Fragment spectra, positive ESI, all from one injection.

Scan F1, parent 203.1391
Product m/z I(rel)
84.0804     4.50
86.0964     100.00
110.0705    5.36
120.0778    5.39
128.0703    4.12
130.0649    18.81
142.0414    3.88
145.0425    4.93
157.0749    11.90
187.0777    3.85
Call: Ion formula probably C9H19N2O3+. Another ion of the same compound would help confirm this. (p = 0.59). RT 24 s.

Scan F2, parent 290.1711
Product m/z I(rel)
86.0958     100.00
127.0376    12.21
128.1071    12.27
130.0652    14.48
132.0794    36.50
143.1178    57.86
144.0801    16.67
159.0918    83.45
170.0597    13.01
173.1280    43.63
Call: Ion formula probably C12H24N3O5+. (p = 0.69). RT 35 s.

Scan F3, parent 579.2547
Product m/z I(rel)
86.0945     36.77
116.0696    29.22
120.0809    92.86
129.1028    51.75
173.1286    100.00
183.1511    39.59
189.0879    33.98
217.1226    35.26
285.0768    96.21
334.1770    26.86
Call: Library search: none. No formula scored well. Low-mass fragments fit 173.1286 C8H17N2O2+, 129.1028 C6H13N2O+, 120.0809 C8H10N+. Often a marker: 120.0809 (phenylalanine immonium); isomers are possible. RT 186 s.

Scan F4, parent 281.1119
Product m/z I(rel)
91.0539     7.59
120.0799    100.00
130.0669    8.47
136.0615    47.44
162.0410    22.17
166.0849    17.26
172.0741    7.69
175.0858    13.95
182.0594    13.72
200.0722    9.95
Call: Asp-Phe, NC(CC(=O)O)C(=O)NC(Cc1ccccc1)C(=O)O or a close isomer (C13H16N2O5, [M+H]+). A better scan would help confirm this. (p = 0.93). RT 59 s.
Structure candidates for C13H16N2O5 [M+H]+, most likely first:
0.93 Asp-Phe, NC(CC(=O)O)C(=O)NC(Cc1ccccc1)C(=O)O
0.07 not listed

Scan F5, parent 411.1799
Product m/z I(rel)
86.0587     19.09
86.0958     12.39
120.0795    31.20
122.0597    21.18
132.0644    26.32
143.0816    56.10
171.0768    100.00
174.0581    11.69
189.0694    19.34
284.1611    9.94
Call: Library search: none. No formula scored well. Low-mass fragments fit 143.0816 C6H11N2O2+, 86.0958 C5H12N+. RT 66 s.

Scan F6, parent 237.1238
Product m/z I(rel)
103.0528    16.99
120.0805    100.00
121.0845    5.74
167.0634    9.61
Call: Ion C12H17N2O3+, likely [M+H]+ of C12H16N2O3; structure open. A better scan would help confirm this. (p = 0.89). RT 37 s.

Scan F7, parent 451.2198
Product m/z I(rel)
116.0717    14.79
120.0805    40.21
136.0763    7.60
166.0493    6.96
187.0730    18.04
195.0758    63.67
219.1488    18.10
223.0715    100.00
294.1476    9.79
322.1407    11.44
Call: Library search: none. No formula scored well. Low-mass fragments fit 136.0763 C8H10NO+, 120.0805 C8H10N+. Often a marker: 120.0805 (phenylalanine immonium); isomers are possible. RT 85 s.

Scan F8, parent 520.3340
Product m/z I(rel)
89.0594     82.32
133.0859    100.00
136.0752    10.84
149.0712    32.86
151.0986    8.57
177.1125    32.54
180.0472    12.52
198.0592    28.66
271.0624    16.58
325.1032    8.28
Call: Likely undecaethylene glycol, OCCOCCOCCOCCOCCOCCOCCOCCOCCOCCOCCO (C22H46O12, [M+NH4]+). (p = 0.85). RT 193 s.
Structure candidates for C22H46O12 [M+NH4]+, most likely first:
0.85 undecaethylene glycol, OCCOCCOCCOCCOCCOCCOCCOCCOCCOCCOCCO
0.06 CCOC(O)COCCOCCOCCOCCOCCOCCOCCOCCOCCO
0.09 not listed

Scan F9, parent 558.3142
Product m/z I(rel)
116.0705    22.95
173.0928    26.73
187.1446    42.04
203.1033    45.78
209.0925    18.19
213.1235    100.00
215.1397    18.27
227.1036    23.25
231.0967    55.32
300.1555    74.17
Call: Ion formula probably C25H44N5O9+. (p = 0.53). RT 188 s.

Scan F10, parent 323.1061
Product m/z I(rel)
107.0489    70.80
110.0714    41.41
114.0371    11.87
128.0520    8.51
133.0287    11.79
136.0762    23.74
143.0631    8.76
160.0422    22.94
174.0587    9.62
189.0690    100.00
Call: Ion formula probably C15H19N2O4S+. (p = 0.65). RT 28 s.

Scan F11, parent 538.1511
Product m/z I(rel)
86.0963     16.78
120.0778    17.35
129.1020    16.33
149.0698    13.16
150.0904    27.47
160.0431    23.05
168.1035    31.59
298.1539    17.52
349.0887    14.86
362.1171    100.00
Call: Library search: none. No formula scored well. Neutral losses: C6H8O6 to 362.1171. Low-mass fragments fit 129.1020 C6H13N2O+, 86.0963 C5H12N+. RT 200 s.

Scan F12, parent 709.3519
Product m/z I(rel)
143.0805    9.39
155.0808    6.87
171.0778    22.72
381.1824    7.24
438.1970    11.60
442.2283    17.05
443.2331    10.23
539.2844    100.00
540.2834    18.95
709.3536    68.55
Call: Ion formula probably C31H49N8O11+. (p = 0.67). RT 126 s.

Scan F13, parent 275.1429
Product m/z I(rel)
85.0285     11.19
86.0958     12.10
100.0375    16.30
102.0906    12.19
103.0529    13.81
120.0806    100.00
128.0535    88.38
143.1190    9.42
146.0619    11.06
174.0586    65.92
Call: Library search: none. Formula candidates: C12H23N2O3S+, score 0.88. Top candidate: [M+H]+ of C12H22N2O3S. Low-mass fragments fit 86.0958 C5H12N+, 85.0285 C4H5O2+. RT 179 s.

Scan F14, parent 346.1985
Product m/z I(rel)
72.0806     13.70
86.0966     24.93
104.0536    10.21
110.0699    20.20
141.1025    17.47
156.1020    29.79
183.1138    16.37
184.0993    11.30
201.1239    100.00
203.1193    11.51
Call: Ion C15H28N3O6+, likely [M+H]+ of C15H27N3O6; structure open. (p = 0.91). RT 153 s.
Structure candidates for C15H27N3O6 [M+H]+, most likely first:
0.15 Asp-Ile-Val, CCC(C)C(NC(=O)C(N)CC(=O)O)C(=O)NC(C(=O)O)C(C)C
0.12 Asp-Leu-Val, CC(C)CC(NC(=O)C(N)CC(=O)O)C(=O)NC(C(=O)O)C(C)C
0.73 not listed

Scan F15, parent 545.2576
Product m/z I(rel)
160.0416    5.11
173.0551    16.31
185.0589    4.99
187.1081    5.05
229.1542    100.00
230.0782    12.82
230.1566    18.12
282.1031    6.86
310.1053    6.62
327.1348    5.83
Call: Ion C22H37N6O10+, likely [M+H]+ of C22H36N6O10; structure open. A better scan would help confirm this. (p = 0.81). RT 130 s.

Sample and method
Organism: Acinonyx jubatus
Instrument: maXis
Material: feces
Health: healthy
Treatment: Special Beef diet
Data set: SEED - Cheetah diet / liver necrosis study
